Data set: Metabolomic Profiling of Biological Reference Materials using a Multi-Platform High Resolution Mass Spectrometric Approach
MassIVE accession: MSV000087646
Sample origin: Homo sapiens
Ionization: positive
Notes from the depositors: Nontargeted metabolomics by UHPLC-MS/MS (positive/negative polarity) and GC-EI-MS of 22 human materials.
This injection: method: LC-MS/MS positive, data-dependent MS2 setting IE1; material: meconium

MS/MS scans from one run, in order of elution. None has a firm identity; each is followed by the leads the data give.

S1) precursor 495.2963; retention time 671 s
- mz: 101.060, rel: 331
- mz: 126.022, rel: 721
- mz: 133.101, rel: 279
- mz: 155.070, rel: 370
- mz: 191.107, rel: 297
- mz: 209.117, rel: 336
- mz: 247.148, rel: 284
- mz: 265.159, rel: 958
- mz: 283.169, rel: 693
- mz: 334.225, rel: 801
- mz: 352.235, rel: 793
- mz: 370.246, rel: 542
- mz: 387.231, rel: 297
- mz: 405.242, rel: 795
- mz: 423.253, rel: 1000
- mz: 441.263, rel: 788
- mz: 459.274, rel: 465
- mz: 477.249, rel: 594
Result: Low-mass fragments fit 155.070 C8H11O3+, 133.101 C10H13+, 101.060 C5H9O2+. Formula candidates: C28H39N4O4+, score 0.11. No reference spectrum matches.

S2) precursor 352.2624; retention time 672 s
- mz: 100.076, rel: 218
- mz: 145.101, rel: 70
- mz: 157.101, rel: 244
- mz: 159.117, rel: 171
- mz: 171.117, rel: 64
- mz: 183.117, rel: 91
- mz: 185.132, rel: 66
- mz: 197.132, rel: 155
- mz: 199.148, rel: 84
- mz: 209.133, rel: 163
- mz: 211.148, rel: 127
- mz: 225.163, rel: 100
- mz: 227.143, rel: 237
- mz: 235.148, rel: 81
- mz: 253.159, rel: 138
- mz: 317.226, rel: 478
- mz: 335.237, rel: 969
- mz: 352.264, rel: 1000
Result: Best ion formula, uncertain: C24H34NO+.
Annotated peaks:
  352.264: C24H34NO+ (precursor)
  335.237: C24H31O+ loss of NH3
  317.226: C24H29+ loss of H2O + NH3
  253.159: C18H21O+ loss of C6H13N
  235.148: C18H19+ loss of C6H15NO
  227.143: C16H19O+ loss of C8H15N
  225.163: C17H21+ loss of C7H13NO
  211.148: C16H19+ loss of C8H15NO
  209.133: C16H17+ loss of C8H17NO
  199.148: C15H19+ loss of C9H15NO
  197.132: C15H17+ loss of C9H17NO
  185.132: C14H17+ loss of C10H17NO
  183.117: C14H15+ loss of C10H19NO
  171.117: C13H15+ loss of C11H19NO
  159.117: C12H15+ loss of C12H19NO
  157.101: C12H13+ loss of C12H21NO
  145.101: C11H13+
  100.076: C5H10NO+

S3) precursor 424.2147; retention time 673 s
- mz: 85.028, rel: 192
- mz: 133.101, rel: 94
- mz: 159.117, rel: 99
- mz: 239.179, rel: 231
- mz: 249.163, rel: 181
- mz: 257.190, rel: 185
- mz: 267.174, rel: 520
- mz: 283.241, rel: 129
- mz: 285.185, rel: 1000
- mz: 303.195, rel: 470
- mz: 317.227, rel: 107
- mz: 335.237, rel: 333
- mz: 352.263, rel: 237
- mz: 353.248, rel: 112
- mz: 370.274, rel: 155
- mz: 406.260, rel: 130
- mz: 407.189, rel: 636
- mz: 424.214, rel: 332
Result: Best ion formula, uncertain: C22H34NO5S+.
Annotated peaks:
  424.214: C22H34NO5S+ (precursor)
  407.189: C22H31O5S+ loss of NH3
  303.195: C19H27O3+ loss of C3H7NO2S
  285.185: C19H25O2+ loss of C3H9NO3S
  283.241: C21H31+ loss of CH3NO5S
  267.174: C19H23O+ loss of C3H11NO4S
  257.190: C18H25O+ loss of C4H9NO4S
  249.163: C19H21+ loss of C3H13NO5S
  239.179: C18H23+ loss of C4H11NO5S
  159.117: C12H15+
  133.101: C10H13+
  85.028: C4H5O2+

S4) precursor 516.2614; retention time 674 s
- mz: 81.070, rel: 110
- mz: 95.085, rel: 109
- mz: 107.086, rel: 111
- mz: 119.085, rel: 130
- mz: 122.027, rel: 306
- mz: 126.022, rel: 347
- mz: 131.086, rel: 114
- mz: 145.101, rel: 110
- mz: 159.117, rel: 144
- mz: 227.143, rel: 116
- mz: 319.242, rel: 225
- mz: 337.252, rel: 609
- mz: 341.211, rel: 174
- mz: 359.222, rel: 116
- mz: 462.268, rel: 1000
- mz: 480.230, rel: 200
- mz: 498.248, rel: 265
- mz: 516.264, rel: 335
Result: Low-mass fragments fit 159.117 C12H15+, 145.101 C11H13+, 131.086 C10H11+, 119.085 C9H11+, 107.086 C8H11+, 95.085 C7H11+, 81.070 C6H9+. No confident formula. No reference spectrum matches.

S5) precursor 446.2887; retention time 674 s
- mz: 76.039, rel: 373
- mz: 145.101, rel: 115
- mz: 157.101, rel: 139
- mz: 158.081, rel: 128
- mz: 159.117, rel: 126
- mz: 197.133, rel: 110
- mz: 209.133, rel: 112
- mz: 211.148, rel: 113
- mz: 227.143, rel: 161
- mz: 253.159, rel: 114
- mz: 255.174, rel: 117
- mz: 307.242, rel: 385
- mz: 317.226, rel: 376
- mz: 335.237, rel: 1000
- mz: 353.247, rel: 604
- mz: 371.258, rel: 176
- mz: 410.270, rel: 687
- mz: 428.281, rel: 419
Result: [M+H-H2O]+ of C26H41NO6; a weak lead is 7-oxo-glycodeoxycholate, CC(CCC(=O)NCC(=O)O)C1CCC2C3C(=O)CC4CC(O)CCC4(C)C3CC(O)C12C or something close to it.
Annotated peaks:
  428.281: C26H38NO4+ loss of H2O
  410.270: C26H36NO3+ loss of 2 H2O
  371.258: C24H35O3+ loss of C2H5NO2
  353.247: C24H33O2+ loss of C2H7NO3
  335.237: C24H31O+ loss of C2H9NO4
  317.226: C24H29+ loss of C2H11NO5
  307.242: C23H31+ loss of C3H9NO5
  255.174: C18H23O+ loss of C8H17NO4
  253.159: C18H21O+ loss of C8H19NO4
  227.143: C16H19O+
  211.148: C16H19+
  209.133: C16H17+
  197.133: C15H17+
  159.117: C12H15+
  158.081: C7H12NO3+
  157.101: C12H13+
  145.101: C11H13+
  76.039: C2H6NO2+
Ranked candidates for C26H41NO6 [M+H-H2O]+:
  7-oxo-glycodeoxycholate, CC(CCC(=O)NCC(=O)O)C1CCC2C3C(=O)CC4CC(O)CCC4(C)C3CC(O)C12C: 0.25
  not listed: 0.75

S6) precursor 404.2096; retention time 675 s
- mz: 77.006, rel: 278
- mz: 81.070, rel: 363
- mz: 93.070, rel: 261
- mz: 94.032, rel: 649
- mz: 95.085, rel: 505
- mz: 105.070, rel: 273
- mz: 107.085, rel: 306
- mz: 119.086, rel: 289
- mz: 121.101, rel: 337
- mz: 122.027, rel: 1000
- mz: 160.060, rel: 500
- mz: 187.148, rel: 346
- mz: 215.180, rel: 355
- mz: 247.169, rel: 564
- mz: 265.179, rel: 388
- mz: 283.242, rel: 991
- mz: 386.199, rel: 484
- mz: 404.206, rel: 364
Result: Best ion formula, uncertain: C19H34NO6S+.
Annotated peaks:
  404.206: C19H34NO6S+ (precursor)
  386.199: C19H32NO5S+ loss of H2O
  265.179: C16H25O3+ loss of C3H9NO3S
  247.169: C16H23O2+ loss of C3H11NO4S
  215.180: C16H23+ loss of C3H11NO6S
  187.148: C14H19+
  160.060: C6H10NO4+
  122.027: C3H8NO2S+
  121.101: C9H13+
  119.086: C9H11+
  107.085: C8H11+
  105.070: C8H9+
  95.085: C7H11+
  94.032: C2H8NOS+
  93.070: C7H9+
  81.070: C6H9+
  77.006: C2H5OS+

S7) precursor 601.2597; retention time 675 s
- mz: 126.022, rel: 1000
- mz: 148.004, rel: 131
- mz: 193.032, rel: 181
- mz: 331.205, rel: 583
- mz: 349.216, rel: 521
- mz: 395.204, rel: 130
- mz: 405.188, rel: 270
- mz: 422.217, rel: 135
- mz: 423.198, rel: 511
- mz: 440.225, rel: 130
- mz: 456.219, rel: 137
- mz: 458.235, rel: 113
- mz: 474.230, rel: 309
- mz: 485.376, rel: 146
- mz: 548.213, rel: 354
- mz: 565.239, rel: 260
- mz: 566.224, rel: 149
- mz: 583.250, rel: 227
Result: Neutral losses: H2O to 583.250, H2O + NH3 to 566.224, 2 H2O to 565.239. No confident formula. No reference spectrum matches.

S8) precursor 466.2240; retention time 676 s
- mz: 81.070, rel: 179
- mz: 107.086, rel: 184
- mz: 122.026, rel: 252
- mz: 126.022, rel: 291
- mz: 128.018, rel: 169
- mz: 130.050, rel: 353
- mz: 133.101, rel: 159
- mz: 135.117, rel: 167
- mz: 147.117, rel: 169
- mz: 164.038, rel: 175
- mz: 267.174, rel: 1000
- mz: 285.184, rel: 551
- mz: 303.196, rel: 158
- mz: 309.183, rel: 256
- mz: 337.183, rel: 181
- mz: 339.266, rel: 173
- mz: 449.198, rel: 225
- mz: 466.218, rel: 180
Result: Neutral losses: NH3 to 449.198, C5H7NO3 to 337.183. Low-mass fragments fit 147.117 C11H15+, 135.117 C10H15+, 133.101 C10H13+, 130.050 C5H8NO3+, 107.086 C8H11+, 81.070 C6H9+. Formula candidates: C24H36NO6S+, score 0.11. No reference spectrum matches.

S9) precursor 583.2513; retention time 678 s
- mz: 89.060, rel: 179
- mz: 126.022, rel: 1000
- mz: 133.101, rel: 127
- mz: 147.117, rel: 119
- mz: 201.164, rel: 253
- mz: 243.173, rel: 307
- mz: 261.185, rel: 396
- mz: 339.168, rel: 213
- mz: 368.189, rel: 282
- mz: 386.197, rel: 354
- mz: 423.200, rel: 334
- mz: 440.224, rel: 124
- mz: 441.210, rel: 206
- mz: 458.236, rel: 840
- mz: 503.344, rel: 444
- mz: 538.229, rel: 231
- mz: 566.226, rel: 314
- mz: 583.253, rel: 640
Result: Neutral losses: NH3 to 566.226, CH3NO to 538.229. Low-mass fragments fit 147.117 C11H15+, 133.101 C10H13+, 89.060 C4H9O2+. Possible markers: 89.060 (polyethylene glycol unit). No confident formula. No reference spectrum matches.

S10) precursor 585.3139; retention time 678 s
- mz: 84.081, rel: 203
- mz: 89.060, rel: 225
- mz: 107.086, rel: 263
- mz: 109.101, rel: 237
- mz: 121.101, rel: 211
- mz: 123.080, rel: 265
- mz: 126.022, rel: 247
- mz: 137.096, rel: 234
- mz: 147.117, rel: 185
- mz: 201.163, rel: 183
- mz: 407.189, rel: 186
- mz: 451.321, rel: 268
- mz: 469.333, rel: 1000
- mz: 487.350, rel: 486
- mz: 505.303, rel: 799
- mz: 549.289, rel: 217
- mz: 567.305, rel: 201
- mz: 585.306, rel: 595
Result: Low-mass fragments fit 147.117 C11H15+, 137.096 C9H13O+, 123.080 C8H11O+, 121.101 C9H13+, 109.101 C8H13+, 107.086 C8H11+, 89.060 C4H9O2+, 84.081 C5H10N+. Possible markers: 89.060 (polyethylene glycol unit), 84.081 (lysine or pipecolate immonium). No confident formula. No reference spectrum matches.

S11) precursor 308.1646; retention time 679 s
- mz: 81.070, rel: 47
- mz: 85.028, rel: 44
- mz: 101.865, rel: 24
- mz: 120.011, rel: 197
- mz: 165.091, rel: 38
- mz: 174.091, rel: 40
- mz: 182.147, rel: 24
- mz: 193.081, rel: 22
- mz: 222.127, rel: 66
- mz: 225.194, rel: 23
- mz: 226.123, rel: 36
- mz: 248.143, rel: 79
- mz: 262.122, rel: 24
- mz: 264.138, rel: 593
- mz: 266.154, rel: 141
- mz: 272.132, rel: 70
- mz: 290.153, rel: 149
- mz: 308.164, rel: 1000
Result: Best ion formula, uncertain: C20H22NO2+.
Annotated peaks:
  308.164: C20H22NO2+ (precursor)
  290.153: C20H20NO+ loss of H2O
  266.154: C18H20NO+ loss of C2H2O
  264.138: C18H18NO+ loss of C2H4O
  262.122: C18H16NO+ loss of C2H6O
  248.143: C18H18N+ loss of C2H4O2
  226.123: C15H16NO+ loss of C5H6O
  222.127: C16H16N+ loss of C4H6O2
  174.091: C11H12NO+ loss of C9H10O
  165.091: C10H13O2+ loss of C10H9N
  85.028: C4H5O2+
  81.070: C6H9+
Ranked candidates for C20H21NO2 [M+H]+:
  Moxaverine, CCc1cc2cc(OC)c(OC)cc2c(Cc2ccccc2)n1: 0.36
  not listed: 0.64

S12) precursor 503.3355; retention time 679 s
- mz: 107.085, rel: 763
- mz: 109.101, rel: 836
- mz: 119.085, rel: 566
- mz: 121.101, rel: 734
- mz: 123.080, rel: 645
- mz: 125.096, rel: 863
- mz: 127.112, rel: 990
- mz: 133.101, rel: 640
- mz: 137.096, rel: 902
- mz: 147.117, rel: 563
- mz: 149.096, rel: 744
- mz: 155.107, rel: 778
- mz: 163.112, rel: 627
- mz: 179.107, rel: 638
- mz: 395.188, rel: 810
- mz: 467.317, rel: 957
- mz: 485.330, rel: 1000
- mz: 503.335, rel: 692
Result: The ion is C30H47O6+.
Annotated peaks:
  503.335: C30H47O6+ (precursor)
  467.317: C30H43O4+ loss of 2 H2O
  179.107: C11H15O2+
  163.112: C11H15O+
  155.107: C9H15O2+
  149.096: C10H13O+
  147.117: C11H15+
  137.096: C9H13O+
  133.101: C10H13+
  127.112: C8H15O+
  125.096: C8H13O+
  123.080: C8H11O+
  121.101: C9H13+
  119.085: C9H11+
  109.101: C8H13+
  107.085: C8H11+

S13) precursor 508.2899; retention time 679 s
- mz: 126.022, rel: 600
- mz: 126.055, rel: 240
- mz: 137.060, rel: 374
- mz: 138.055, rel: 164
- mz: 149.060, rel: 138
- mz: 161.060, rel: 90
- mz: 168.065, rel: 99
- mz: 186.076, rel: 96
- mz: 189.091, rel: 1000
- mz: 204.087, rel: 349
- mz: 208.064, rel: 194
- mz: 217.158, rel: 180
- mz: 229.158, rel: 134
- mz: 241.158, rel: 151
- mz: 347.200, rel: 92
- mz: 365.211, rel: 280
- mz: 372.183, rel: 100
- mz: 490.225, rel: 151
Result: Best ion formula, uncertain: C27H42NO8+.
Annotated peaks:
  365.211: C24H29O3+ loss of C3H13NO5
  347.200: C24H27O2+ loss of C3H15NO6
  241.158: C17H21O+
  229.158: C16H21O+
  217.158: C15H21O+
  204.087: C8H14NO5+
  189.091: C12H13O2+
  186.076: C8H12NO4+
  168.065: C8H10NO3+
  161.060: C10H9O2+
  149.060: C9H9O2+
  138.055: C7H8NO2+
  137.060: C8H9O2+
  126.055: C6H8NO2+

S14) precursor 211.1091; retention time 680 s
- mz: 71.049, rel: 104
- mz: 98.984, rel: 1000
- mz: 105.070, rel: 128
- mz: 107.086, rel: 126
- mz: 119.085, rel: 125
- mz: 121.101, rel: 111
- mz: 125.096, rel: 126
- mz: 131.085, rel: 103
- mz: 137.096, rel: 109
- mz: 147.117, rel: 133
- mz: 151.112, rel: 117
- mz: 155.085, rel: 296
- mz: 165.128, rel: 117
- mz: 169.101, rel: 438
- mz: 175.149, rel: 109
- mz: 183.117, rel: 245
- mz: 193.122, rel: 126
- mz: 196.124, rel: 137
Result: Best ion formula, uncertain: C8H20O4P+. This spectrum alone may not be enough to confirm it.

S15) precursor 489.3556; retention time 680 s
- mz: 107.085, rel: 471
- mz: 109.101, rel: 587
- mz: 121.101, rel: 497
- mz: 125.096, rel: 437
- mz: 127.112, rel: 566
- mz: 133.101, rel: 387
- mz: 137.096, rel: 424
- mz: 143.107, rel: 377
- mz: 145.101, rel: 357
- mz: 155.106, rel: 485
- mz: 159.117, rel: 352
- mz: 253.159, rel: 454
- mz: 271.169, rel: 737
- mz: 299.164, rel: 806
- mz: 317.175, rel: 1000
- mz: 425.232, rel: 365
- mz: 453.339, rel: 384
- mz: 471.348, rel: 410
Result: Best ion formula, uncertain: C30H49O5+.
Annotated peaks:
  471.348: C30H47O4+ loss of H2O
  317.175: C19H25O4+ loss of C11H24O
  271.169: C18H23O2+
  253.159: C18H21O+
  159.117: C12H15+
  155.106: C9H15O2+
  145.101: C11H13+
  143.107: C8H15O2+
  137.096: C9H13O+
  133.101: C10H13+
  127.112: C8H15O+
  125.096: C8H13O+
  121.101: C9H13+
  109.101: C8H13+
  107.085: C8H11+

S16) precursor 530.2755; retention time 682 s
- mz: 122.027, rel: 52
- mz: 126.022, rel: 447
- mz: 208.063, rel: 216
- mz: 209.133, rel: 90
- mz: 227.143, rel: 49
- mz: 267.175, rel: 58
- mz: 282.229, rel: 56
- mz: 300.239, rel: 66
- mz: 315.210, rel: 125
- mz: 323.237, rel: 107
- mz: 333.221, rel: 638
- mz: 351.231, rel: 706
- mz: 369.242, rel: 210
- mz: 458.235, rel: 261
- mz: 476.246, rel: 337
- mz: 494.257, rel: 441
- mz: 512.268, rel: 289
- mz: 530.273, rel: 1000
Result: No confident formula. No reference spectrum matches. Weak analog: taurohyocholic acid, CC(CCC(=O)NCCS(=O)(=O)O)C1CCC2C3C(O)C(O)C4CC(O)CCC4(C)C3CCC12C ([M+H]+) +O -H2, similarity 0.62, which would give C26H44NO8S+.

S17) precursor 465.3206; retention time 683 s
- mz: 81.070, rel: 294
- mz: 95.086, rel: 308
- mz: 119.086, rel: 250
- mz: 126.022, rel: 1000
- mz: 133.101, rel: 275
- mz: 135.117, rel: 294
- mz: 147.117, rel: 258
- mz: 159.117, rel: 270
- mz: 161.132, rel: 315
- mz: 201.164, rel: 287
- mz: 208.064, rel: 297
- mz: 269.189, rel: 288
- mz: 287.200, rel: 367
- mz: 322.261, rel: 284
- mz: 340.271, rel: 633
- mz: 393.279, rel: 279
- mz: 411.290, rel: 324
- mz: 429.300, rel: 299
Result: Best ion formula, uncertain: C27H45O6+.
Annotated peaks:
  429.300: C27H41O4+ loss of 2 H2O
  411.290: C27H39O3+ loss of 3 H2O
  393.279: C27H37O2+ loss of H8O4
  287.200: C19H27O2+ loss of C8H18O4
  201.164: C15H21+
  161.132: C12H17+
  159.117: C12H15+
  147.117: C11H15+
  135.117: C10H15+
  133.101: C10H13+
  119.086: C9H11+
  95.086: C7H11+
  81.070: C6H9+
Ranked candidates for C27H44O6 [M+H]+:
  Ecdysone, CC(C(O)CCC(C)(C)O)C1CCC2(O)C3=CC(=O)C4CC(O)C(O)CC4(C)C3CCC12C: 0.26
  not listed: 0.74

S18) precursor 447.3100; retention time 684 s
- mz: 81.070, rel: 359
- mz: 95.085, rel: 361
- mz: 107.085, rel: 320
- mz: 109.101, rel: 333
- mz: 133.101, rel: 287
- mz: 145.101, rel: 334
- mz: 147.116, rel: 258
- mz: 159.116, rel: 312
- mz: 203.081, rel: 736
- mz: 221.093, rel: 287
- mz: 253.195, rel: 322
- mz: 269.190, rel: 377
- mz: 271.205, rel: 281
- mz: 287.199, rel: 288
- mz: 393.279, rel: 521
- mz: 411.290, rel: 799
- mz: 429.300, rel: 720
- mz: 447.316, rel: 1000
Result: Neutral losses: H2O to 429.300, 2 H2O to 411.290, 3 H2O to 393.279. Low-mass fragments fit 159.116 C12H15+, 147.116 C11H15+, 145.101 C11H13+, 133.101 C10H13+, 109.101 C8H13+, 107.085 C8H11+, 95.085 C7H11+, 81.070 C6H9+. No confident formula. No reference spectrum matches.

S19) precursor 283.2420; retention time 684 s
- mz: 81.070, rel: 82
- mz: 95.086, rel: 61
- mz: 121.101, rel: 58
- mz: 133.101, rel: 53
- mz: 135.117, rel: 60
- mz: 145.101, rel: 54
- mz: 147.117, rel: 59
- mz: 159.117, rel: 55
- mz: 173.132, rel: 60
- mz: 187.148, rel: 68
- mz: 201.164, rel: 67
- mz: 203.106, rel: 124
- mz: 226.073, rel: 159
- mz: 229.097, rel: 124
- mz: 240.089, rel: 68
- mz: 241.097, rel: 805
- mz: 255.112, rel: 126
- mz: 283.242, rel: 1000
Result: Best ion formula, uncertain: C21H31+. Possibly formed in the source.

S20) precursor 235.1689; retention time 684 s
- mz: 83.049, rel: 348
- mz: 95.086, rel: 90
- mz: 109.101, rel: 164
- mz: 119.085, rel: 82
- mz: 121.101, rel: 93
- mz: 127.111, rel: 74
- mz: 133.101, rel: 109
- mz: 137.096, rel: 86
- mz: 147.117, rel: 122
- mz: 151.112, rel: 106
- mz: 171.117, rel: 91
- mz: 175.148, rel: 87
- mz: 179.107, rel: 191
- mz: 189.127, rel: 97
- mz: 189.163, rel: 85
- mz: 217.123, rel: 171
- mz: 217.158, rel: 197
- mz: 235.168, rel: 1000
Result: Neutral losses: H2O to 217.158, C2H6O to 189.127, C4H8 to 179.107, C2H4O2 to 175.148. Low-mass fragments fit 151.112 C10H15O+, 147.117 C11H15+, 137.096 C9H13O+, 133.101 C10H13+, 121.101 C9H13+, 119.085 C9H11+, 109.101 C8H13+, 95.086 C7H11+, 83.049 C5H7O+. No confident formula. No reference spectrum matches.

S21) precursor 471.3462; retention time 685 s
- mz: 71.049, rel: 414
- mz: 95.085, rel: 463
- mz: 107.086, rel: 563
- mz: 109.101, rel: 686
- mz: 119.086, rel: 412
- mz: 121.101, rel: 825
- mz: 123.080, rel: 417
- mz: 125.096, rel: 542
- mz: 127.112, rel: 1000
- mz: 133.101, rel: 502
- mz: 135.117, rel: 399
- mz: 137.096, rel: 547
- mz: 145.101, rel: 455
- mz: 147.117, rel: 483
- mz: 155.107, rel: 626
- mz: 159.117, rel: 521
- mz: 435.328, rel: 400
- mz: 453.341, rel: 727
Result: Low-mass fragments fit 159.117 C12H15+, 155.107 C9H15O2+, 147.117 C11H15+, 145.101 C11H13+, 137.096 C9H13O+, 135.117 C10H15+, 133.101 C10H13+, 127.112 C8H15O+, 125.096 C8H13O+, 123.080 C8H11O+, 121.101 C9H13+, 119.086 C9H11+, 109.101 C8H13+, 107.086 C8H11+, 95.085 C7H11+, 71.049 C4H7O+. No confident formula. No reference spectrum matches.

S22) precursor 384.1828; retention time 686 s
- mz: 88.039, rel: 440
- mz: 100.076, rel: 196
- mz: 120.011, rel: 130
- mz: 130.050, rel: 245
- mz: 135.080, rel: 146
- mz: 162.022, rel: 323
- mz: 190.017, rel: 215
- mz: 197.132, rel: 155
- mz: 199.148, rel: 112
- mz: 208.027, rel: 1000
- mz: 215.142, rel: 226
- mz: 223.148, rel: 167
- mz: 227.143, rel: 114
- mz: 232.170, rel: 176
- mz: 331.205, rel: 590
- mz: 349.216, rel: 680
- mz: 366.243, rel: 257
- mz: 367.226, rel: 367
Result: Best ion formula, uncertain: C19H30NO5S+. This scan alone may not settle the call.
Annotated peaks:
  232.170: C15H22NO+ loss of C4H8O4S
  227.143: C16H19O+ loss of C3H11NO4S
  223.148: C17H19+ loss of C2H11NO5S
  215.142: C15H19O+ loss of C4H11NO4S
  208.027: C6H10NO5S+ loss of C13H20
  199.148: C15H19+ loss of C4H11NO5S
  197.132: C15H17+ loss of C4H13NO5S
  190.017: C6H8NO4S+ loss of C13H22O
  162.022: C5H8NO3S+
  135.080: C9H11O+
  130.050: C5H8NO3+
  120.011: C3H6NO2S+
  100.076: C5H10NO+
  88.039: C3H6NO2+
Ranked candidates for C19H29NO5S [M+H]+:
  CC12CCC3C(C(O)C=C4CC(OS(N)(=O)=O)CCC43C)C1CCC2=O: 0.09
  CC12CCC3C(CC=C4CC(OS(=O)(=O)ON)CCC43C)C1CCC2=O: 0.03
  not listed: 0.88

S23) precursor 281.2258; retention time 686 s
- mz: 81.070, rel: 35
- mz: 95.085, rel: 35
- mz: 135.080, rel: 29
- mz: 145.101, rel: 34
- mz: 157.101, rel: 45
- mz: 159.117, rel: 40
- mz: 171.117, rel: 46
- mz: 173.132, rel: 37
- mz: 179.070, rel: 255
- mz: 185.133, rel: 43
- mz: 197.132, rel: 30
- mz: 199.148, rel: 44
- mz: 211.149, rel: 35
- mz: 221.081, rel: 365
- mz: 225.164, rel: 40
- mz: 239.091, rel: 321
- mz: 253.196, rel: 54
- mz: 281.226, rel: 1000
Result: Best ion formula, uncertain: C21H29+. Another ion of the same compound would help confirm this.

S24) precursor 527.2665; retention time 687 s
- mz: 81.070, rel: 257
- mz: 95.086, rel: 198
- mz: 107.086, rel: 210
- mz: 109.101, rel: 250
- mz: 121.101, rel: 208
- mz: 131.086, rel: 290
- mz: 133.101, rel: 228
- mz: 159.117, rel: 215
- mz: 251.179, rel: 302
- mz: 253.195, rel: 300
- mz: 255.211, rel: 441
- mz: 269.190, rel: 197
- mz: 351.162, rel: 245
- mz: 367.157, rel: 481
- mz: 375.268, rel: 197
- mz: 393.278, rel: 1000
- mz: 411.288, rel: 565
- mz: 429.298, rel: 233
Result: Formula candidates: C29H40N2O5P+, score 0.51. The first would be C29H39N2O5P as [M+H]+. Under C29H40N2O5P+: fragments: 393.278 C27H37O2+, 375.268 C27H35O+, 269.190 C19H25O+, 255.211 C19H27+, 253.195 C19H25+, 251.179 C19H23+, 159.117 C12H15+, 133.101 C10H13+, 131.086 C10H11+, 121.101 C9H13+, 109.101 C8H13+, 107.086 C8H11+, 95.086 C7H11+, 81.070 C6H9+. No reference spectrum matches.

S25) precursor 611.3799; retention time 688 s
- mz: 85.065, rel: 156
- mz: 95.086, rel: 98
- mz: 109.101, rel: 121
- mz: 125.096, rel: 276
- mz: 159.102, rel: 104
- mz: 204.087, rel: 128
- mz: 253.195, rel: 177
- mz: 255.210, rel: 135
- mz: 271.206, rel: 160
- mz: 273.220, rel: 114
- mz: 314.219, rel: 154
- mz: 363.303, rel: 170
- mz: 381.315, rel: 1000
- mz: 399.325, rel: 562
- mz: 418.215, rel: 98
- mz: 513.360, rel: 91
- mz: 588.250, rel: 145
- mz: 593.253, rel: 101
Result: Best ion formula, uncertain: C33H55O10+.
Annotated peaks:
  399.325: C27H43O2+
  381.315: C27H41O+
  273.220: C19H29O+
  271.206: C19H27O+
  255.210: C19H27+
  253.195: C19H25+
  159.102: C8H15O3+
  125.096: C8H13O+
  109.101: C8H13+
  95.086: C7H11+
  85.065: C5H9O+
